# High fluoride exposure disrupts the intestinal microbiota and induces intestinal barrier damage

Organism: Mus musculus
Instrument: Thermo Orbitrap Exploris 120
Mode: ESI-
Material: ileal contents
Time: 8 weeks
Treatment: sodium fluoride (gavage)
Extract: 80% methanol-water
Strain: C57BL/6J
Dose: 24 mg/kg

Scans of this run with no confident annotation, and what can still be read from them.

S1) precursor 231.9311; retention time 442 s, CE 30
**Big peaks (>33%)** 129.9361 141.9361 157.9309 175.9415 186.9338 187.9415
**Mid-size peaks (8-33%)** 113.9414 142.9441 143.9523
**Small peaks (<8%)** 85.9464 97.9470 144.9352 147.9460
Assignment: Reads as inorganic or metal-containing ion. Confidence 0.80.

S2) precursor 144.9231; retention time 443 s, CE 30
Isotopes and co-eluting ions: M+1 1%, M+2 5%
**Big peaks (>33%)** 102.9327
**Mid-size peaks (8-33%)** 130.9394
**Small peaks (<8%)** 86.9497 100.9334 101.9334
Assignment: Reads as inorganic or metal-containing ion. Confidence 0.80.

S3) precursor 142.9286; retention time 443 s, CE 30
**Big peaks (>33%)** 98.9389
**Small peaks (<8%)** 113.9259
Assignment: Reads as inorganic or metal-containing ion. A better scan would help confirm this. Confidence 0.78.

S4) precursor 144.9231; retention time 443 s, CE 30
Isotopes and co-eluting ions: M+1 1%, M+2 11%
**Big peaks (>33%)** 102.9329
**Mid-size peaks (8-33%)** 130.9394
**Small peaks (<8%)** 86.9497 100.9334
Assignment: Reads as inorganic or metal-containing ion. Confidence 0.80.

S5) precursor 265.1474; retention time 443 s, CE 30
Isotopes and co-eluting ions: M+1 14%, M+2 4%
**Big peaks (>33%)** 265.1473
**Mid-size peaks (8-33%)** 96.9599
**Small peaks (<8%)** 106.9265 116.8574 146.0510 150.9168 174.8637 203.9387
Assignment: Likely formula C12H26O4S ([M-H]-, ion C12H25O4S-). Likely class: Organic sulfuric acids and derivatives. Confidence 0.88.
Peak formulas, by exact mass: 96.9599 HO4S- | 265.1473 precursor
Chance of each structure for C12H26O4S [M-H]-: Dodecyl sulfate, CCCCCCCCCCCCOS(=O)(=O)O: 30% | other: 70%

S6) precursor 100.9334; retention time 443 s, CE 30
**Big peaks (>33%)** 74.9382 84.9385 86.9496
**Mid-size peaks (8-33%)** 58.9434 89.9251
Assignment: Reads as inorganic or metal-containing ion. Confidence 0.80.

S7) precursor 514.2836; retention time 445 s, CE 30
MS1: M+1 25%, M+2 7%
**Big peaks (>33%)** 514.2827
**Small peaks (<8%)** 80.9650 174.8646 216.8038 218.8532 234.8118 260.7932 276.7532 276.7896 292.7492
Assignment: Ion formula probably C26H44NO7S-. A better scan would help confirm this.

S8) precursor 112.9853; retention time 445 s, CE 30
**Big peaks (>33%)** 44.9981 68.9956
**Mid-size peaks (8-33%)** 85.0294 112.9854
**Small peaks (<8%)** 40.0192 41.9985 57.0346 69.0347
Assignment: Tentatively Trifluoroacetic acid, O=C(O)C(F)(F)F or a related isomer (C2HF3O2, [M-H]-). Confidence 0.53.
Peak formulas, by exact mass: 68.9956 CF3- (loss of CO2) | 112.9854 precursor
Chance of each structure for C2HF3O2 [M-H]-: Trifluoroacetic acid, O=C(O)C(F)(F)F: 49% | other: 51%

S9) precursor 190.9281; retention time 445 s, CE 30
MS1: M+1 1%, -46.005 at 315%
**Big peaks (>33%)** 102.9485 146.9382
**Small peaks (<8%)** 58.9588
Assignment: Reads as inorganic or metal-containing ion. Confidence 0.80.

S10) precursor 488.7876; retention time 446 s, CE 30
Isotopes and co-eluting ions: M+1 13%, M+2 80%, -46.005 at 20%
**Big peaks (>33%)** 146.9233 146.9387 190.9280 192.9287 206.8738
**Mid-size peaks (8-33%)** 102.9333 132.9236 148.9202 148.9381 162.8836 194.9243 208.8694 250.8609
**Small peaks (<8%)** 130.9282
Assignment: Reads as inorganic or metal-containing ion. Confidence 0.80.

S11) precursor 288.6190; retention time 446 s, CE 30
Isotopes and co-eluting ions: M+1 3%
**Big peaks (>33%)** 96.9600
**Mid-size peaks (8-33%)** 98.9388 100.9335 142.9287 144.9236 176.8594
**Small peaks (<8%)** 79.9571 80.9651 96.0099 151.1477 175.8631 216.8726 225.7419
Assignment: Reads as multiply charged ion. This ion alone may not settle the call. Confidence 0.90.

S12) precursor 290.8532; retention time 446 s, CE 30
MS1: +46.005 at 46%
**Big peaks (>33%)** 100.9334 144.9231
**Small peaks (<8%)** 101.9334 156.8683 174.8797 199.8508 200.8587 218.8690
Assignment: Reads as inorganic or metal-containing ion. Confidence 0.80.

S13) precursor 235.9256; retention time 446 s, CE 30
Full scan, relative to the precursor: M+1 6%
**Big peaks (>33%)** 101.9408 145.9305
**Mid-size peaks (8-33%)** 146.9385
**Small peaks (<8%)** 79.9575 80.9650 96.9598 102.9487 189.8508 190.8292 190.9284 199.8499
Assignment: Reads as inorganic or metal-containing ion. Confidence 0.80.

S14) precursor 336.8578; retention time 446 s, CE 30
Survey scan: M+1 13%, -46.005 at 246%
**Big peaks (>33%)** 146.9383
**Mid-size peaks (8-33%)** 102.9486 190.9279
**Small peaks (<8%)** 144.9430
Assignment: Reads as inorganic or metal-containing ion. Confidence 0.80.

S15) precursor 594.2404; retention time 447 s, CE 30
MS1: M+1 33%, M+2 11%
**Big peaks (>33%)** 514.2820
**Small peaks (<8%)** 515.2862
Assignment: Likely formula C26H45NO10S2 ([M-H]-, ion C26H44NO10S2-). Confidence 0.89.
Peak formulas, by exact mass: 514.2820 C26H44NO7S- (loss of SO3)
Chance of each structure for C26H45NO10S2 [M-H]-: CC(CCC(=O)NCCS(=O)(=O)O)C1CCC2C3C(OS(=O)(=O)O)CC4CC(O)CCC4(C)C3CC(O)C12C: 12% | CC(CCC(=O)NCCS(=O)(=O)O)C1CCC2C3C(OS(=O)(=O)O)C(O)C4CC(O)CCC4(C)C3CCC12C: 10% | 3-Sulfocholyltaurine, CC(CCC(=O)NCCS(=O)(=O)O)C1CCC2C3C(O)CC4CC(OS(=O)(=O)O)CCC4(C)C3CC(O)C12C: 10% | other: 68%
